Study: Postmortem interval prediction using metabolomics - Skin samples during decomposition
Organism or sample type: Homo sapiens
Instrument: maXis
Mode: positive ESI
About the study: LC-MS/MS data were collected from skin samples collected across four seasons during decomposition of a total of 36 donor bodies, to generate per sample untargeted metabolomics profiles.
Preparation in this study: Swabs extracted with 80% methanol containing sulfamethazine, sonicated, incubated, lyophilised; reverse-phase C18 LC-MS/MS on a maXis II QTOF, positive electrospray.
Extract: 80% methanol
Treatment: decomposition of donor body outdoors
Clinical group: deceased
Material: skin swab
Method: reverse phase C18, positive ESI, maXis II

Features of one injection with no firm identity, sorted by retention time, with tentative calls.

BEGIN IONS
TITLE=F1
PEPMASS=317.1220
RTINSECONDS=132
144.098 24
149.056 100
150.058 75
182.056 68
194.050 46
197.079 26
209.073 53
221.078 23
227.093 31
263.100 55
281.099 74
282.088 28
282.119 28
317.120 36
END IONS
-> Ion formula C14H21O8+; adduct and structure open. A better scan would help confirm this. Much of the strong signal is not assigned to this ion.

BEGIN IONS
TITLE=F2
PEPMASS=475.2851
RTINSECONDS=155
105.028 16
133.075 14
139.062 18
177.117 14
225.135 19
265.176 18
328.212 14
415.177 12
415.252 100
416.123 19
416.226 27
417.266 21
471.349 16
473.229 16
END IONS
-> Not annotated.

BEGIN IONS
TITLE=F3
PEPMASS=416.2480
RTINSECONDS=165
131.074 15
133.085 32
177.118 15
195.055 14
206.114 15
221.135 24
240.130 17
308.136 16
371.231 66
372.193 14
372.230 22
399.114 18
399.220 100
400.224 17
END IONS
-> Mass differences fit NH3 to 399.220, CH3NO to 371.231.

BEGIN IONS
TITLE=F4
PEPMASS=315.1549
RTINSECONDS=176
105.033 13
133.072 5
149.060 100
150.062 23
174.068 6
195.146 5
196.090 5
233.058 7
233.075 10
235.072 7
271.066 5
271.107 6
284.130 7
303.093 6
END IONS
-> Ion formula probably C17H24NaO4+. Another ion of the same compound would help confirm this. Estimated probability 0.77.
Assigned peaks: 149.060: C9H9O2+

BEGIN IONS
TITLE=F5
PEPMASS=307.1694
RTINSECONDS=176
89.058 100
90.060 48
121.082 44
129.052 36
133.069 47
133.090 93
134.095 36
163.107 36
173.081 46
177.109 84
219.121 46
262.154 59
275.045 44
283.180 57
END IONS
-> Small ions: 163.107 C6H15N2O3+.

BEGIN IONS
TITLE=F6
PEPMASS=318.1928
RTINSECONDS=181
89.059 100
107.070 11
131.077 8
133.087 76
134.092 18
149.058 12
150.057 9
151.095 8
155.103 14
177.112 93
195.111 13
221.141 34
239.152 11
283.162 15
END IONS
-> Small ions: 107.070 C4H11O3+, 89.059 C4H9O2+. Often a marker: 89.059 (polyethylene glycol unit); isomers are possible.

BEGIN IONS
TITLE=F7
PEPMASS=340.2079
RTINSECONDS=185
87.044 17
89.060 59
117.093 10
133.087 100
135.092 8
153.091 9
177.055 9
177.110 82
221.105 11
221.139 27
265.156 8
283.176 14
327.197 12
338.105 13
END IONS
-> Small ions: 89.060 C4H9O2+, 87.044 C4H7O2+. Often a marker: 89.060 (polyethylene glycol unit); isomers are possible.

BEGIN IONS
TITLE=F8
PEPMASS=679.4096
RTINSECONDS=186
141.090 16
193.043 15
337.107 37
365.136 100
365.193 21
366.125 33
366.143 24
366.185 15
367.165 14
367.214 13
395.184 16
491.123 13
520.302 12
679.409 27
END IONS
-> Ion formula C30H63O16+; adduct and structure open. A better scan would help confirm this.

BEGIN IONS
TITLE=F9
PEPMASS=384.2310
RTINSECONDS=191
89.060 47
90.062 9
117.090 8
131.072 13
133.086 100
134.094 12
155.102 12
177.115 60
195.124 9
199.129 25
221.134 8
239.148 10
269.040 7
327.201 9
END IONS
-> Small ions: 89.060 C4H9O2+. Often a marker: 89.060 (polyethylene glycol unit); isomers are possible.

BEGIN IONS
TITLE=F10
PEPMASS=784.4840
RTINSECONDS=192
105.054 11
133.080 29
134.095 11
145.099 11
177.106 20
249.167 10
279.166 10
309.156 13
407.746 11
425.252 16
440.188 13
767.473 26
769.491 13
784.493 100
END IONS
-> Small ions: 105.054 C4H9O3+.

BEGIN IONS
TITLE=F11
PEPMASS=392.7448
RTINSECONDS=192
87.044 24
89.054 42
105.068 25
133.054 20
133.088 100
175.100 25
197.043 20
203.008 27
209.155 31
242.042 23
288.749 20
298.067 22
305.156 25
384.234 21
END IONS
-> Small ions: 87.044 C4H7O2+.

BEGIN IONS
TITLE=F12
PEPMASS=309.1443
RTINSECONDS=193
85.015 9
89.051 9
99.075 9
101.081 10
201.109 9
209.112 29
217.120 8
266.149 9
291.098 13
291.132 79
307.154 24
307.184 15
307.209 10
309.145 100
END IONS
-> Ion formula probably C15H21N2O5+. A better scan would help confirm this.

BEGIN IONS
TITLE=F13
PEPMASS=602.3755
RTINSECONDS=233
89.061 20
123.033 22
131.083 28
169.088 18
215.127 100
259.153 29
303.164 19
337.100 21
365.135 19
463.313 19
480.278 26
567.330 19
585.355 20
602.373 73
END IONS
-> Ion formula C27H56NO13+; adduct and structure open. A better scan would help confirm this. Estimated probability 0.91.
Assigned peaks: 602.373: C27H56NO13+ precursor; 585.355: C27H53O13+ (loss of NH3); 337.100: C9H21O13+; 259.153: C13H23O5+; 215.127: C11H19O4+; 89.061: C4H9O2+

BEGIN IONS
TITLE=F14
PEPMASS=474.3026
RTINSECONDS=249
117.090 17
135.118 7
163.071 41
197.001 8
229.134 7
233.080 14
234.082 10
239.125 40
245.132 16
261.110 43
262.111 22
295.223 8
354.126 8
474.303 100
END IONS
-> Small ions: 135.118 C10H15+.

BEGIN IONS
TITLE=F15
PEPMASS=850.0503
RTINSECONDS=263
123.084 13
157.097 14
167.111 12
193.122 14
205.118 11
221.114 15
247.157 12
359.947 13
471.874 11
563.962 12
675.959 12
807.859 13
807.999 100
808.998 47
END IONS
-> Not annotated.

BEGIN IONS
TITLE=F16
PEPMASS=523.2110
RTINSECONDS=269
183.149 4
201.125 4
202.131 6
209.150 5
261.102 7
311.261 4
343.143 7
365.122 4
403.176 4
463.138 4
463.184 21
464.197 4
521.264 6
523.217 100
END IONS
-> Tentative formulas, best first: C21H35N2O13+ (score 0.11, explains 82%).

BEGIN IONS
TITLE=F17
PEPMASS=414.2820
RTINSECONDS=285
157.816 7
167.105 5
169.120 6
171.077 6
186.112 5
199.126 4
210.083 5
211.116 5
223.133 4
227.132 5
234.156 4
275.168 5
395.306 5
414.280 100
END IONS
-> Ion formula probably C20H41NNaO6+. Another ion of the same compound would help confirm this.

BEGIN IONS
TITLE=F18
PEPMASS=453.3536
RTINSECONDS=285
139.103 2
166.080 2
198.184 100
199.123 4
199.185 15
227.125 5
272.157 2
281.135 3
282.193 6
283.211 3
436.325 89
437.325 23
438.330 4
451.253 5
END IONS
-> Ion formula probably C22H49N2O7+. Another ion of the same compound would help confirm this. Estimated probability 0.83.
Assigned peaks: 437.325: C21H45N2O7+ (loss of CH4); 436.325: C22H46NO7+ (loss of NH3); 282.193: C12H28NO6+; 198.184: C12H24NO+

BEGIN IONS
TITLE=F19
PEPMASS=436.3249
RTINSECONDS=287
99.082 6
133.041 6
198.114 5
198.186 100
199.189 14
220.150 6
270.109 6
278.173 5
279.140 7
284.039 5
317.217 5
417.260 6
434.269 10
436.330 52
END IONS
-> Ion C22H46NO7+, likely [M+H]+ of C22H45NO7; structure open. A better scan would help confirm this. Estimated probability 0.90.
Structure candidates for C22H45NO7 [M+H]+, most likely first: 0.21 CCCCCCCCCC(=O)NCCOCCOCCOCCOCCOCCO (in silico); 0.79 other
Assigned peaks: 436.330: C22H46NO7+ precursor; 198.186: C12H24NO+; 198.114: C10H16NO3+

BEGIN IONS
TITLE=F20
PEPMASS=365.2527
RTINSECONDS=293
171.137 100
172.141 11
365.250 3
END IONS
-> Ion formula probably C18H37O7+. Another ion of the same compound would help confirm this. Estimated probability 0.69.
Assigned peaks: 365.250: C18H37O7+ precursor; 171.137: C10H19O2+

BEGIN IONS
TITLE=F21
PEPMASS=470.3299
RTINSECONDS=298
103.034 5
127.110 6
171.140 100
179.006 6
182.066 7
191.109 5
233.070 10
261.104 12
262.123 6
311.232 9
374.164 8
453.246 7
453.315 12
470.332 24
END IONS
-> Ion C22H48NO9+, likely [M+NH4]+ of C22H44O9; structure open. Class: Fatty Acyls. A better scan would help confirm this. Estimated probability 0.92.
Structure candidates for C22H44O9 [M+NH4]+, most likely first: 0.44 CCCCCCCC(=O)OCCOCCOCCOCCOCCOCCOCCO; 0.22 CCCCC(CC)C(=O)OCCOCCOCCOCCOCCOCCOCCO; 0.34 other
Assigned peaks: 470.332: C22H48NO9+ precursor; 191.109: C12H15O2+; 182.066: C5H12NO6+; 171.140: C10H19O2+; 127.110: C8H15O+

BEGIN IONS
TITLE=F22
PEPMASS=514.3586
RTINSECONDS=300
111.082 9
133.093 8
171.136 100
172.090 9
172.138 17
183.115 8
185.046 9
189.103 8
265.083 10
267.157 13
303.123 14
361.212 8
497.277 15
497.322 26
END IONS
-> Ion C24H52NO10+, likely [M+NH4]+ of C24H48O10; structure open. Class: Fatty Acyls. A better scan would help confirm this. Estimated probability 0.92.
Structure candidates for C24H48O10 [M+NH4]+, most likely first: 0.38 CCCCCCCC(=O)OCCOCCOCCOCCOCCOCCOCCOCCO; 0.21 CCCCC(CC)C(=O)OCCOCCOCCOCCOCCOCCOCCOCCO; 0.41 other
Assigned peaks: 267.157: C15H23O4+; 185.046: C8H9O5+; 183.115: C14H15+; 171.136: C10H19O2+; 111.082: C7H11O+

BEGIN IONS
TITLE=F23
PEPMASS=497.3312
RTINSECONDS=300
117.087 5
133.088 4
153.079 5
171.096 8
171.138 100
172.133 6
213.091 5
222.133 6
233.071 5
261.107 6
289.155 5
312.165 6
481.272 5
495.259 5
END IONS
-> Ion formula probably C24H49O10+. Another ion of the same compound would help confirm this. Estimated probability 0.84.
Assigned peaks: 213.091: C14H13O2+; 171.138: C10H19O2+

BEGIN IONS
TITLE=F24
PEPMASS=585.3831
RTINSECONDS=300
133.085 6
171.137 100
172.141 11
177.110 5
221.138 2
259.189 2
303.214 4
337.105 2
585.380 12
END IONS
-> Tentatively CCCCCCCC(=O)OCCOCCOCCOCCOCCOCCOCCOCCOCCOCCO (C28H56O12, [M+H]+). Estimated probability 0.55.
Structure candidates for C28H56O12 [M+H]+, most likely first: 0.55 CCCCCCCC(=O)OCCOCCOCCOCCOCCOCCOCCOCCOCCOCCO; 0.11 CCCCC(CC)C(=O)OCCOCCOCCOCCOCCOCCOCCOCCOCCOCCO; 0.34 other
Assigned peaks: 585.380: C28H57O12+ precursor; 171.137: C10H19O2+; 133.085: C6H13O3+

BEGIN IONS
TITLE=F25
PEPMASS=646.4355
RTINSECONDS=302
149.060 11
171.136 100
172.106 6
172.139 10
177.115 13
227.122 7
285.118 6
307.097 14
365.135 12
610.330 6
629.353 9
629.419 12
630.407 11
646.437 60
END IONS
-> Ion C30H64NO13+, likely [M+NH4]+ of C30H60O13; structure open. Class: Fatty Acyls. A better scan would help confirm this. Estimated probability 0.92.
Structure candidates for C30H60O13 [M+NH4]+, most likely first: 0.42 CCCCCCCC(=O)OCCOCCOCCOCCOCCOCCOCCOCCOCCOCCOCCO; 0.10 CCCCC(CC)C(=O)OCCOCCOCCOCCOCCOCCOCCOCCOCCOCCOCCO; 0.48 other
Assigned peaks: 646.437: C30H64NO13+ precursor; 630.407: C29H60NO13+ (loss of CH4); 285.118: C10H21O9+; 171.136: C10H19O2+; 149.060: C9H9O2+

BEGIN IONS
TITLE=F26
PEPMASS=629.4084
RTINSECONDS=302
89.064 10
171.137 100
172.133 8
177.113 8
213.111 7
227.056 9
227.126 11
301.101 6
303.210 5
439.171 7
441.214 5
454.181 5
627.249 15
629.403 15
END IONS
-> Ion formula probably C30H61O13+. Estimated probability 0.60.
Structure candidates for C30H60O13 [M+H]+, most likely first: 0.14 CCCCC(CC)C(=O)OCCOCCOCCOCCOCCOCCOCCOCCOCCOCCOCCO; 0.09 CCCCCCCC(=O)OCCOCCOCCOCCOCCOCCOCCOCCOCCOCCOCCO; 0.77 other
Assigned peaks: 303.210: C23H27+; 227.126: C12H19O4+; 227.056: C10H11O6+; 213.111: C11H17O4+; 177.113: C8H17O4+; 171.137: C10H19O2+

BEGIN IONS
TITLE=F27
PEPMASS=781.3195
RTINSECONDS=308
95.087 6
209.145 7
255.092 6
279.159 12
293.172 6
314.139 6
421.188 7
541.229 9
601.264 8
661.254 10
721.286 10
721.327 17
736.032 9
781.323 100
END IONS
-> Mass differences fit C6H12O6 to 601.264.

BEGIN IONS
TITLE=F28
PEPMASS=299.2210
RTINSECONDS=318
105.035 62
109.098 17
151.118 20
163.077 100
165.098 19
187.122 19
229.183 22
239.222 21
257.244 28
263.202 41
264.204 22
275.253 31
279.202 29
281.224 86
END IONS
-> Mass differences fit 2 H2O to 263.202.

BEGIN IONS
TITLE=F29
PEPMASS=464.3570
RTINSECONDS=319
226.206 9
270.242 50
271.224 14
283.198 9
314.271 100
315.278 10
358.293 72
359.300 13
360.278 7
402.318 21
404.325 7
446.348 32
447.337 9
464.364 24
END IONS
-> [M+H]+ of C24H49NO7; a weak lead is CCCCCCCCCCCC(=O)NCCOCCOCCOCCOCCOCCO or something close to it. A better scan would help confirm this. Estimated probability 0.69.
Structure candidates for C24H49NO7 [M+H]+, most likely first: 0.69 CCCCCCCCCCCC(=O)NCCOCCOCCOCCOCCOCCO; 0.31 other
Assigned peaks: 464.364: C24H50NO7+ precursor; 446.348: C24H48NO6+ (loss of H2O); 402.318: C22H44NO5+ (loss of C2H6O2); 360.278: C19H38NO5+; 358.293: C20H40NO4+; 314.271: C18H36NO3+; 270.242: C16H32NO2+
